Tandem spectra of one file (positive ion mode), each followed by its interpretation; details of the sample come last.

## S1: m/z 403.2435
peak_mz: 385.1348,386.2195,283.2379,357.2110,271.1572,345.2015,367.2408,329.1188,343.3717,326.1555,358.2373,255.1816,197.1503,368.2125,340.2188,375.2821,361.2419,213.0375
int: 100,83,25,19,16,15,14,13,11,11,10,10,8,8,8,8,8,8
Tentative composition C22H36NaO5+. A better scan would help confirm this. It comes off at 0.5 min.

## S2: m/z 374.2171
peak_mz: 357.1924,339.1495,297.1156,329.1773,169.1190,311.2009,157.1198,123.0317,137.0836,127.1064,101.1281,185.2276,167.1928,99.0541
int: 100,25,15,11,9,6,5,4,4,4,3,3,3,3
Ranked ion formulas (unconfirmed): C19H36NO2S2+ (score 0.09, explains 27%). Losses from the precursor: NH3 to 357.1924. It comes off at 1.3 min.

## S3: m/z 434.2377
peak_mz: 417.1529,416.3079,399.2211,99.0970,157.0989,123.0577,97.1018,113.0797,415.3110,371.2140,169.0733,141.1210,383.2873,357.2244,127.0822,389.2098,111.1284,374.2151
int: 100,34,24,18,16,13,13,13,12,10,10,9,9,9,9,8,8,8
Tentative composition C20H36NO9+. A better scan would help confirm this. Some main peaks are unassigned, so the spectrum may be mixed. It comes off at 1.4 min.

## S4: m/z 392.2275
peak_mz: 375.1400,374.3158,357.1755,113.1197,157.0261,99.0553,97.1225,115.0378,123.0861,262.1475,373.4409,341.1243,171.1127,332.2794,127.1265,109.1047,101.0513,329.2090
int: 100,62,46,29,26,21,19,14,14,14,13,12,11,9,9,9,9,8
By mass alone: 171.1127 C8H15N2O2+, 99.0553 C4H7N2O+. It comes off at 1.6 min.

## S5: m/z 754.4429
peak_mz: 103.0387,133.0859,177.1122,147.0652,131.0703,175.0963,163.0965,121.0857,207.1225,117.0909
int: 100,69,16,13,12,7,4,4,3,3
C32H68NO18+; most likely C32H64O18 as [M+NH4]+. No structure assigned. Confidence 0.87. It comes off at 2.3 min.
Peaks:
177.1122 C8H17O4+
175.0963 C8H15O4+
163.0965 C7H15O4+
147.0652 C6H11O4+
133.0859 C6H13O3+
131.0703 C6H11O3+
103.0387 C4H7O3+

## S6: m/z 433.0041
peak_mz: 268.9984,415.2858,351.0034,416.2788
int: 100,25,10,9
Likely salt cluster ion: C10H15O10Na6+. A better scan would help confirm this. Confidence 0.85. It comes off at 2.6 min.

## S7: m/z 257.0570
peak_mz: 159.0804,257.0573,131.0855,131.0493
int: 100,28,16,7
Ranked ion formulas (unconfirmed): C11H14O5P+ (score 0.59, explains 95%); C12H14ClO4+ (score 0.32, explains 95%); C13H14KO3+ (score 0.09, explains 95%). If right, neutral C11H13O5P, [M+H]+. If C11H14O5P+: peaks explained: 159.0804 C11H11O+, 131.0855 C10H11+, 131.0493 C9H7O+. Losses from the precursor: H3PO4 to 159.0804. It comes off at 3.0 min.

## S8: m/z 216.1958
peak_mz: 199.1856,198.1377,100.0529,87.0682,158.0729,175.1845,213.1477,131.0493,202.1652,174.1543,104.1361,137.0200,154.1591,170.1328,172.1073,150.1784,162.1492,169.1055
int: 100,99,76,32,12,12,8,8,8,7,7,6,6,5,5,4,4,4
By mass alone: 154.1591 C10H20N+. It comes off at 3.4 min.

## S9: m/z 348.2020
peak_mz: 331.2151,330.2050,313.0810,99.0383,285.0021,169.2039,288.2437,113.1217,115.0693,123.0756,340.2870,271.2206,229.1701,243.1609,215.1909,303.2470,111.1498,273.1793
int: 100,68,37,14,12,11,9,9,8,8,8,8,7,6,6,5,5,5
Tentative composition C16H30NO7+. A better scan would help confirm this. Some main peaks are unassigned, so the spectrum may be mixed. It comes off at 4.0 min.

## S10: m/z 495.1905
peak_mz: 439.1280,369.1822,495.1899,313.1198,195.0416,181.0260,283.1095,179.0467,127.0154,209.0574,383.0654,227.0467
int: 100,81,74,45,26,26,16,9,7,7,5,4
Ranked ion formulas (unconfirmed): C21H37O9P2+ (score 0.67, explains 98%). If right, neutral C21H36O9P2, [M+H]+. If C21H37O9P2+: fragment formulas: 439.1280 C17H29O9P2+, 383.0654 C13H21O9P2+, 369.1822 C19H30O5P+, 313.1198 C15H22O5P+, 283.1095 C14H20O4P+, 227.0467 C10H12O4P+, 209.0574 C7H14O5P+, 195.0416 C6H12O5P+, 181.0260 C5H10O5P+, 179.0467 C6H12O4P+, 127.0154 C2H8O4P+. Losses from the precursor: C4H8 to 439.1280. It comes off at 4.5 min.

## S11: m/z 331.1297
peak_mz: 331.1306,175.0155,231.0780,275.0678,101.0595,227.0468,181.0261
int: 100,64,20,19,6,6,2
Tentative composition C15H24O6P+. Confidence 0.50. It comes off at 4.6 min.
Chance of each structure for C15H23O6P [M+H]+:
CCCCOP(=O)(OCC1(CO)COC1)Oc1ccccc1 (in silico), p=15%
not listed, p=85%
Peaks:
331.1306 C15H24O6P+ precursor
275.0678 C11H16O6P+
231.0780 C10H16O4P+
227.0468 C10H12O4P+
175.0155 C6H8O4P+
101.0595 C5H9O2+

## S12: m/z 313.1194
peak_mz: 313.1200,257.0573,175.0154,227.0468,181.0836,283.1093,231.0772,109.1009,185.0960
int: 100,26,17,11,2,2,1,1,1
Ranked ion formulas (unconfirmed): C15H22O5P+ (score 0.65, explains 84%); C20H18NaO2+ (score 0.12, explains 81%). If right, neutral C15H21O5P, [M+H]+. If C15H22O5P+: main product ions: 283.1093 C14H20O4P+, 257.0573 C11H14O5P+, 231.0772 C10H16O4P+, 227.0468 C10H12O4P+, 175.0154 C6H8O4P+. Losses from the precursor: C4H8 to 257.0573. It comes off at 4.9 min.

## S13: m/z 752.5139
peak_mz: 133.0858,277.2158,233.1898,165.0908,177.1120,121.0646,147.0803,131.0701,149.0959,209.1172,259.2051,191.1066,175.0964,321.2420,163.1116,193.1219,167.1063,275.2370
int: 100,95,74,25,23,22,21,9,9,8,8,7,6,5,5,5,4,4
Tentatively CC(C)(C)CC(C)(C)c1ccc(OCCOCCOCCOCCOCCOCCOCCOCCOCCOCCOCCOCCO)cc1 or a related isomer (C38H70O13, [M+NH4]+). Confidence 0.51. It comes off at 5.6 min.
Chance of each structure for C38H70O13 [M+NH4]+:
CC(C)(C)CC(C)(C)c1ccc(OCCOCCOCCOCCOCCOCCOCCOCCOCCOCCOCCOCCO)cc1, p=42%
CCCCCCCCc1ccc(OCCOCCOCCOCCOCCOCCOCCOCCOCCOCCOCCOCCO)cc1, p=17%
not listed, p=41%
Peaks:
321.2420 C20H33O3+
277.2158 C18H29O2+
259.2051 C18H27O+
233.1898 C16H25O+
209.1172 C12H17O3+
193.1219 C12H17O2+
191.1066 C12H15O2+
177.1120 C8H17O4+
175.0964 C8H15O4+
167.1063 C10H15O2+
165.0908 C10H13O2+
163.1116 C11H15O+
149.0959 C10H13O+
147.0803 C10H11O+
133.0858 C6H13O3+
131.0701 C6H11O3+
121.0646 C8H9O+

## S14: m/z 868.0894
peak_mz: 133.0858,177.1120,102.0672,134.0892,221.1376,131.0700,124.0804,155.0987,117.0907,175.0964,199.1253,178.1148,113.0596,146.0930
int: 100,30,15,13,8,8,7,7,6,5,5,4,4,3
By mass alone: 133.0858 C6H13O3+, 131.0700 C6H11O3+, 117.0907 C6H13O2+. It comes off at 6.2 min.

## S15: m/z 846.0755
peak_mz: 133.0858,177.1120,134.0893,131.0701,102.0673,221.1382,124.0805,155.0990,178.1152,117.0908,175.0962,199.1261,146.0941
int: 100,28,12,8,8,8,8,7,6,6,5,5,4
By mass alone: 133.0858 C6H13O3+, 131.0701 C6H11O3+, 117.0908 C6H13O2+. It comes off at 6.3 min.

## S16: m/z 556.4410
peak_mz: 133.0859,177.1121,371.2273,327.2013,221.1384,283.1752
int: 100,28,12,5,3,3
Tentatively Octaethylene glycol monododecyl ether, CCCCCCCCCCCCOCCOCCOCCOCCOCCOCCOCCOCCO or a related isomer (C28H58O9, [M+NH4]+). Likely class: Organooxygen compounds. Confidence 0.68. It comes off at 7.0 min.
Chance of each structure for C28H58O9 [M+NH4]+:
Octaethylene glycol monododecyl ether, CCCCCCCCCCCCOCCOCCOCCOCCOCCOCCOCCOCCO, p=68%
not listed, p=32%
Peaks:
371.2273 C16H35O9+
327.2013 C14H31O8+
177.1121 C8H17O4+
133.0859 C6H13O3+

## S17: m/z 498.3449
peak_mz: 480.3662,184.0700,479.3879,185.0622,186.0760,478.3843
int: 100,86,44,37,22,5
Tentative composition C24H51NO7P+. The selected precursor is its M+2 isotope peak. It comes off at 7.3 min.

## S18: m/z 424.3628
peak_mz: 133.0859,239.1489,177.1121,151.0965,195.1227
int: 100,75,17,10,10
Likely Laureth-5, CCCCCCCCCCCCOCCOCCOCCOCCOCCO or a close isomer (C22H46O6, [M+NH4]+). Likely class: Organooxygen compounds. Confidence 0.79. It comes off at 7.4 min.
Chance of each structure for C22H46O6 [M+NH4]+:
Laureth-5, CCCCCCCCCCCCOCCOCCOCCOCCOCCO, p=44%
CCCCCCCCCCC(C)OCCOCCOCCOCCOCCO, p=17%
CCCCCCCCCC(CC)OCCOCCOCCOCCOCCO, p=4%
CCCCCCCC(CCCC)OCCOCCOCCOCCOCCO, p=3%
not listed, p=32%
Peaks:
239.1489 C10H23O6+
195.1227 C8H19O5+
151.0965 C6H15O4+

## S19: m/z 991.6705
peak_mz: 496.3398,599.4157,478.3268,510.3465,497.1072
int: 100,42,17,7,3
Composition C48H101N2O14P2+; not identified further. A better scan would help confirm this. Confidence 0.95. It comes off at 7.5 min.
Peaks:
510.3465 C25H54NO5P2+
478.3268 C28H46O6+•

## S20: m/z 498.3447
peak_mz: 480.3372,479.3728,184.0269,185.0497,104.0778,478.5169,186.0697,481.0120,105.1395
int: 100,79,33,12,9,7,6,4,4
Tentative composition C24H51NO7P+. The selected precursor is its M+2 isotope peak. It comes off at 7.7 min.

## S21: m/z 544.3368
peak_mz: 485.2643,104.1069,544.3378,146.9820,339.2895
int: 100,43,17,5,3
Tentatively the lipid LPC 18:1 (C26H52NO7P, [M+Na]+). Another ion of the same compound would help confirm this. Confidence 0.51. It comes off at 7.8 min.
Peaks:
544.3378 C26H52NNaO7P+ precursor
485.2643 C23H43NaO7P+
146.9820 C2H5NaO4P+
104.1069 C5H14NO+

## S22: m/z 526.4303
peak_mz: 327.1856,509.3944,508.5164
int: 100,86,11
Composition C27H60NO8+; not identified further. A better scan would help confirm this. It comes off at 7.8 min.

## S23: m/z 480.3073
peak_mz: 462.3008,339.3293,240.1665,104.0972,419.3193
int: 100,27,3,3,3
Tentative composition C23H47NO7P+. A better scan would help confirm this. It comes off at 8.1 min.

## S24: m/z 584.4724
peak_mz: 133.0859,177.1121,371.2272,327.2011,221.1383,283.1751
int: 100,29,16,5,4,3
Tentative composition C30H66NO9+. Likely class: Organooxygen compounds. Confidence 0.66. It comes off at 8.2 min.
Chance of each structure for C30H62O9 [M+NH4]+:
CCCCCCCCCCCCCCOCCOCCOCCOCCOCCOCCOCCOCCO, p=47%
not listed, p=53%
Peaks:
371.2272 C16H35O9+
327.2011 C14H31O8+
177.1121 C8H17O4+
133.0859 C6H13O3+

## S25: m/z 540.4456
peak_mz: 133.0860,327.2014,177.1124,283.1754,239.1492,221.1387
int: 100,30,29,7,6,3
Tentatively CCCCCCCCCCCCCCOCCOCCOCCOCCOCCOCCOCCO or a related isomer (C28H58O8, [M+NH4]+). Likely class: Organooxygen compounds. Confidence 0.51. It comes off at 8.4 min.
Chance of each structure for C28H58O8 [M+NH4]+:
CCCCCCCCCCCCCCOCCOCCOCCOCCOCCOCCOCCO, p=51%
CCCCCCCCCCCCC(C)OCCOCCOCCOCCOCCOCCOCCO (in silico), p=3%
not listed, p=46%
Peaks:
327.2014 C14H31O8+
283.1754 C12H27O7+
239.1492 C10H23O6+

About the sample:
MS platform: LTQ Velos ETD
Run type: pooled QC
Method: LC-MS/MS lipidomics positive mode
Data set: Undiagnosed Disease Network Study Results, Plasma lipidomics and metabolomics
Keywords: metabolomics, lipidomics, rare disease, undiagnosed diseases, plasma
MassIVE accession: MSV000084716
